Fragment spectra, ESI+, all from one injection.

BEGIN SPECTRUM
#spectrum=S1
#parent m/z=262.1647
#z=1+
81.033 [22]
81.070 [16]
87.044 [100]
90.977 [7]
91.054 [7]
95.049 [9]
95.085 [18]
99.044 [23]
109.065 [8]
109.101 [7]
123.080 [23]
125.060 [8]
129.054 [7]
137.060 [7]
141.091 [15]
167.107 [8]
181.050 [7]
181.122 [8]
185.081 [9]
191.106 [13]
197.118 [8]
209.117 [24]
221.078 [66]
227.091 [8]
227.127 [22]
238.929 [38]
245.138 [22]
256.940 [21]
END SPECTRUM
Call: C12H24NO5+; most likely C12H20O5 as [M+NH4]+. No structure assigned. It comes off at 1.6 min.
Fragment ions: 81.033 C5H5O+ (C7H19NO4 lost); 81.070 C6H9+ (C6H15NO5 lost); 87.044 C4H7O2+ (C8H17NO3 lost); 91.054 C7H7+ (C5H17NO5 lost); 95.049 C6H7O+ (C6H17NO4 lost); 95.085 C7H11+ (C5H13NO5 lost); 99.044 C5H7O2+ (C7H17NO3 lost); 109.065 C7H9O+ (C5H15NO4 lost); 109.101 C8H13+ (C4H11NO5 lost); 123.080 C8H11O+ (C4H13NO4 lost); 125.060 C7H9O2+ (C5H15NO3 lost); 129.054 C6H9O3+ (C6H15NO2 lost); 137.060 C8H9O2+ (C4H15NO3 lost); 141.091 C8H13O2+ (C4H11NO3 lost); 167.107 C10H15O2+ (C2H9NO3 lost); 181.122 C11H17O2+ (CH7NO3 lost); 185.081 C9H13O4+ (C3H11NO lost); 191.106 C12H15O2+ (H9NO3 lost); 197.118 C11H17O3+ (CH7NO2 lost); 209.117 C12H17O3+ (2 H2O + NH3 lost); 227.127 C12H19O4+ (H2O + NH3 lost); 245.138 C12H21O5+ (NH3 lost)

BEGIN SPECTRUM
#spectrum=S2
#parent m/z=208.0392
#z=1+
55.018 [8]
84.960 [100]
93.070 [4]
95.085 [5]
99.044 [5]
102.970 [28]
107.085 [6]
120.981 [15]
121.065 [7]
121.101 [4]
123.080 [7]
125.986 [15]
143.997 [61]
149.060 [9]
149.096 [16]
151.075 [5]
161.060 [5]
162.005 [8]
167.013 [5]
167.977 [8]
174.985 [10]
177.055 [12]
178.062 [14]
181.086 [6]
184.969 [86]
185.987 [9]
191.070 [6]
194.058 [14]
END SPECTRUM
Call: Small ions: 55.018 C3H3O+. Formula: undetermined. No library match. It comes off at 1.6 min.

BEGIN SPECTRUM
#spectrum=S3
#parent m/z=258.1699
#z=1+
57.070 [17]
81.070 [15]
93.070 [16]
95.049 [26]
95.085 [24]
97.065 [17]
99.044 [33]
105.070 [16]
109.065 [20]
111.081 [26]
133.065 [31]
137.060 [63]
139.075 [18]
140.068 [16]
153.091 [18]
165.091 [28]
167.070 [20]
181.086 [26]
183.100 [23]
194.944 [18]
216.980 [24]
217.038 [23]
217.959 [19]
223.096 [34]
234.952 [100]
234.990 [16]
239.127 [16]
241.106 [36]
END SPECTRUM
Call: Best ion formula, uncertain: C13H24NO4+. It comes off at 1.7 min.
Fragment ions: 57.070 C4H9+; 81.070 C6H9+ (C7H15NO4 lost); 93.070 C7H9+ (C6H15NO4 lost); 95.049 C6H7O+ (C7H17NO3 lost); 95.085 C7H11+ (C6H13NO4 lost); 97.065 C6H9O+ (C7H15NO3 lost); 99.044 C5H7O2+ (C8H17NO2 lost); 105.070 C8H9+ (C5H15NO4 lost); 109.065 C7H9O+ (C6H15NO3 lost); 111.081 C7H11O+ (C6H13NO3 lost); 133.065 C9H9O+ (C4H15NO3 lost); 137.060 C8H9O2+ (C5H15NO2 lost); 139.075 C8H11O2+ (C5H13NO2 lost); 153.091 C9H13O2+ (C4H11NO2 lost); 165.091 C10H13O2+ (C3H11NO2 lost); 181.086 C10H13O3+ (C3H11NO lost)

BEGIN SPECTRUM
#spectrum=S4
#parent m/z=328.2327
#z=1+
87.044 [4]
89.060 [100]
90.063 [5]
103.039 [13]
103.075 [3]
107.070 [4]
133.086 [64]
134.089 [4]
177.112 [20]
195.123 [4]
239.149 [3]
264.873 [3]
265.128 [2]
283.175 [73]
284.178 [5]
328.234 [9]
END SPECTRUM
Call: [M+NH4]+ of C14H30O7; best candidate, uncertain: CCOCCOCCOCCOCCOCCOCCO. Likely class: Organooxygen compounds. It comes off at 1.7 min.
Possible structures for C14H30O7 [M+NH4]+ (probability): 0.62 CCOCCOCCOCCOCCOCCOCCO; 0.38 none of these
Fragment ions: 87.044 C4H7O2+; 89.060 C4H9O2+; 103.039 C4H7O3+; 133.086 C6H13O3+ (C8H21NO4 lost); 177.112 C8H17O4+ (C6H17NO3 lost); 283.175 C12H27O7+ (C2H7N lost); 328.234 C14H34NO7+ precursor

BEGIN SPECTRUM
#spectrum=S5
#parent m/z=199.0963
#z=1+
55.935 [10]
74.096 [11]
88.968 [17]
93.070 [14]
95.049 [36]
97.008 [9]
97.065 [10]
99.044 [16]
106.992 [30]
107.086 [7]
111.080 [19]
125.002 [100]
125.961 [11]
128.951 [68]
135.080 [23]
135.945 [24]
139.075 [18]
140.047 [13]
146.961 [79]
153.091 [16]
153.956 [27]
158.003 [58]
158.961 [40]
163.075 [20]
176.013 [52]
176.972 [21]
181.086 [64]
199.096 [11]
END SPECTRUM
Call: C10H15O4+; most likely C10H14O4 as [M+H]+. No structure assigned. Some main peaks are unassigned, so the spectrum may be mixed. It comes off at 1.7 min.

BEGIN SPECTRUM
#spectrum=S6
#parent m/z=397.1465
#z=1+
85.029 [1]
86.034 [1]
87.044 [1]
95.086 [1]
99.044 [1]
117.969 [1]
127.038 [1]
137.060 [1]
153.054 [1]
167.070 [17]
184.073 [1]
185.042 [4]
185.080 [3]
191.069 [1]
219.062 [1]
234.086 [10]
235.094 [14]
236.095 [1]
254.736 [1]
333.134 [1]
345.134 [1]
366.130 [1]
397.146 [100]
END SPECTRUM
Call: [M+Na]+ of C17H26O9; a weak lead is Dihydrosyringin, COc1cc(CCCO)cc(OC)c1OC1OC(CO)C(O)C(O)C1O or something close to it. It comes off at 1.8 min.
Possible structures for C17H26O9 [M+Na]+ (probability): 0.41 Dihydrosyringin, COc1cc(CCCO)cc(OC)c1OC1OC(CO)C(O)C(O)C1O; 0.59 none of these
Fragment ions: 85.029 C4H5O2+; 87.044 C4H7O2+; 99.044 C5H7O2+; 137.060 C8H9O2+; 153.054 C8H9O3+; 167.070 C9H11O3+; 185.042 C6H10NaO5+; 185.080 C9H13O4+; 219.062 C10H12NaO4+ (C7H14O5 lost); 234.086 C11H15NaO4+•; 235.094 C11H16NaO4+ (C6H10O5 lost); 397.146 C17H26NaO9+ precursor

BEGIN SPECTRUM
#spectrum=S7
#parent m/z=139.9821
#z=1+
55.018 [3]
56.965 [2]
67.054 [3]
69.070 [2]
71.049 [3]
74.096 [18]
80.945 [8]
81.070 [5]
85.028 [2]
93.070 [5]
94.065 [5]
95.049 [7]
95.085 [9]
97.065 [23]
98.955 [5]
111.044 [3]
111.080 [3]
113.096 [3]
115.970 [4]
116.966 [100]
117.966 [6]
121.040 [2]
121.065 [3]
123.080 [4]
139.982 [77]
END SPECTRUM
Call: Formula: undetermined. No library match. It comes off at 1.8 min.

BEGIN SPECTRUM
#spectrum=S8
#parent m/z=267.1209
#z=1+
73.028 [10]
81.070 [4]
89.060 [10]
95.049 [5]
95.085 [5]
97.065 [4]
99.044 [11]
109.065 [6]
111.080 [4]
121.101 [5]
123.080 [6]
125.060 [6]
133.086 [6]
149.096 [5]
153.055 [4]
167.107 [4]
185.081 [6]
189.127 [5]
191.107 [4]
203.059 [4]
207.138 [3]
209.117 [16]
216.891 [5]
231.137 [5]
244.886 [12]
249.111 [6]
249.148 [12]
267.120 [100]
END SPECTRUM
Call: Best ion formula, uncertain: C12H20NaO5+. A better scan would help confirm this. It comes off at 1.8 min.
Fragment ions: 73.028 C3H5O2+ (C9H15NaO3 lost); 81.070 C6H9+ (C6H11NaO5 lost); 89.060 C4H9O2+ (C8H11NaO3 lost); 95.049 C6H7O+ (C6H13NaO4 lost); 95.085 C7H11+ (C5H9NaO5 lost); 97.065 C6H9O+ (C6H11NaO4 lost); 99.044 C5H7O2+ (C7H13NaO3 lost); 109.065 C7H9O+ (C5H11NaO4 lost); 111.080 C7H11O+ (C5H9NaO4 lost); 121.101 C9H13+ (C3H7NaO5 lost); 123.080 C8H11O+ (C4H9NaO4 lost); 125.060 C7H9O2+ (C5H11NaO3 lost); 133.086 C6H13O3+ (C6H7NaO2 lost); 149.096 C10H13O+ (C2H7NaO4 lost); 153.055 C8H9O3+ (C4H11NaO2 lost); 167.107 C10H15O2+ (C2H5NaO3 lost); 185.081 C9H13O4+ (C3H7NaO lost); 191.107 C12H15O2+ (H5NaO3 lost); 209.117 C12H17O3+ (H3NaO2 lost); 267.120 C12H20NaO5+ precursor

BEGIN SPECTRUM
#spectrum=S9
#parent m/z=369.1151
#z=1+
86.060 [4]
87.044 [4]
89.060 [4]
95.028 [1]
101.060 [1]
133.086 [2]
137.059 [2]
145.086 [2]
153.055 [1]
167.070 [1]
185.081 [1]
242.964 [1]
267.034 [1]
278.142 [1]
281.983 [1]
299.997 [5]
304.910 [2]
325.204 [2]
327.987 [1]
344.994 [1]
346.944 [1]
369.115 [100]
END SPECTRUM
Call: Best ion formula, uncertain: C15H22NaO9+. A better scan would help confirm this. It comes off at 1.8 min.

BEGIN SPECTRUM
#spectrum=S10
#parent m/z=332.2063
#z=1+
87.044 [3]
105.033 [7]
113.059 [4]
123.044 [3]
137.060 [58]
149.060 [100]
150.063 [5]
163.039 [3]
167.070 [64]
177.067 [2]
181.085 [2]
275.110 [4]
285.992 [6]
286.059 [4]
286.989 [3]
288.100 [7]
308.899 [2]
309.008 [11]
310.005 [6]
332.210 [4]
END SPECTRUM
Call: C16H30NO6+; most likely C16H26O6 as [M+NH4]+. No structure assigned. A better scan would help confirm this. It comes off at 1.9 min.
Fragment ions: 105.033 C7H5O+; 137.060 C8H9O2+ (C8H21NO4 lost); 149.060 C9H9O2+ (C7H21NO4 lost); 167.070 C9H11O3+ (C7H19NO3 lost); 332.210 C16H30NO6+ precursor

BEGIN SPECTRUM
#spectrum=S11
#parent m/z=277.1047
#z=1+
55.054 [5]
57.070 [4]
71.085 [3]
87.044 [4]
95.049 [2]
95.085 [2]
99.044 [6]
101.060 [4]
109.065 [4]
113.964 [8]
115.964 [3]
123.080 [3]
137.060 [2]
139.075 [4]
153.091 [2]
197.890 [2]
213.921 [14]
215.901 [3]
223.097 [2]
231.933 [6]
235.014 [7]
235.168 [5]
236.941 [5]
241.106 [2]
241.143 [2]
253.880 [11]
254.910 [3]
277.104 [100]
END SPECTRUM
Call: Best ion formula, uncertain: C13H18NaO5+. A better scan would help confirm this. It comes off at 1.9 min.

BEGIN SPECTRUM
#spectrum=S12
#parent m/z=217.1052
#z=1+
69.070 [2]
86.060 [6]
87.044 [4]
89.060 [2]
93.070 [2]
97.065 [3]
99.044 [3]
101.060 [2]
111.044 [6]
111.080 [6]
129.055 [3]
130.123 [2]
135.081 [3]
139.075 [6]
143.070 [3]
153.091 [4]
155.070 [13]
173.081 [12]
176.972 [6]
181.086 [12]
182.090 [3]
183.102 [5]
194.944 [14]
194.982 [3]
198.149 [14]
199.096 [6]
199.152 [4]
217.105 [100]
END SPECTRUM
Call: Best ion formula, uncertain: C9H14N4NaO+. A better scan would help confirm this. It comes off at 1.9 min.

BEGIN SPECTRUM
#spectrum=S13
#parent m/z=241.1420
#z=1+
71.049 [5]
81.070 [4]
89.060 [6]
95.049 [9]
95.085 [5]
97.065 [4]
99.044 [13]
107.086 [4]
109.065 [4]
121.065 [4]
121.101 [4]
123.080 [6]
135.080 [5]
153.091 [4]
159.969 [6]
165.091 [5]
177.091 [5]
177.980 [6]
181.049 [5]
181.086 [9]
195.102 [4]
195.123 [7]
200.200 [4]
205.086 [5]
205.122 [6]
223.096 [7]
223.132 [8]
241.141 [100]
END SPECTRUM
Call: Neutral losses: H2O to 223.132. Small ions: 135.080 C9H11O+, 123.080 C8H11O+, 121.101 C9H13+, 121.065 C8H9O+, 109.065 C7H9O+, 107.086 C8H11+, 99.044 C5H7O2+, 97.065 C6H9O+, 95.085 C7H11+, 95.049 C6H7O+, 89.060 C4H9O2+, 81.070 C6H9+, 71.049 C4H7O+. Formula: undetermined. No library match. It comes off at 1.9 min.

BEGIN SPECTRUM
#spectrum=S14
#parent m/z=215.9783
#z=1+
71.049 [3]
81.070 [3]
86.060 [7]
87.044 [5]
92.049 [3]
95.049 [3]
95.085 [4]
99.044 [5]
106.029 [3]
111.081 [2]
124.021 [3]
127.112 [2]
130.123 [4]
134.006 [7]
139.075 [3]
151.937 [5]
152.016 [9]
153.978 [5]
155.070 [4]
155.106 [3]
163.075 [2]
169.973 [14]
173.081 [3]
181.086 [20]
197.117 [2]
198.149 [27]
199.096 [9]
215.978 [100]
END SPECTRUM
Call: Ion formula C7H6NO3S2+; adduct and structure open. It comes off at 1.9 min.

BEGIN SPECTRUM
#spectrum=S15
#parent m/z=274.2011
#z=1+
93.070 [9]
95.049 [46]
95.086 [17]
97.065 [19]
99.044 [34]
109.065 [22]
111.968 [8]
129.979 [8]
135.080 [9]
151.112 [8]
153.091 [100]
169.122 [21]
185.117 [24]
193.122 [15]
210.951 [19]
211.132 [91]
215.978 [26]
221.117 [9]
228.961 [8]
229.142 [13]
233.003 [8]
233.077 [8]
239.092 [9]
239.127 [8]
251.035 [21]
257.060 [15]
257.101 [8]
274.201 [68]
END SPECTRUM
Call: C14H28NO4+; most likely C14H24O4 as [M+NH4]+. No structure assigned. It comes off at 1.9 min.
Fragment ions: 93.070 C7H9+ (C7H19NO4 lost); 95.049 C6H7O+ (C8H21NO3 lost); 95.086 C7H11+ (C7H17NO4 lost); 97.065 C6H9O+ (C8H19NO3 lost); 99.044 C5H7O2+ (C9H21NO2 lost); 109.065 C7H9O+ (C7H19NO3 lost); 135.080 C9H11O+ (C5H17NO3 lost); 169.122 C10H17O2+ (C4H11NO2 lost); 185.117 C10H17O3+ (C4H11NO lost); 193.122 C12H17O2+ (C2H11NO2 lost); 211.132 C12H19O3+ (C2H9NO lost); 274.201 C14H28NO4+ precursor

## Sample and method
Source given for the study: built environment
Instrument: Q Exactive
Study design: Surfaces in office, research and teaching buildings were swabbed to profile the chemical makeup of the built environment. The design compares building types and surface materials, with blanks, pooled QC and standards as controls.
Extract: 50% ethanol
Surface location: floor_addIfOfficeOrLab
Method: C18 positive ESI Q Exactive Plus
Setting: teaching building
Material: metal surface swab
Title: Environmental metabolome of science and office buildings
Keywords: built environment
Repository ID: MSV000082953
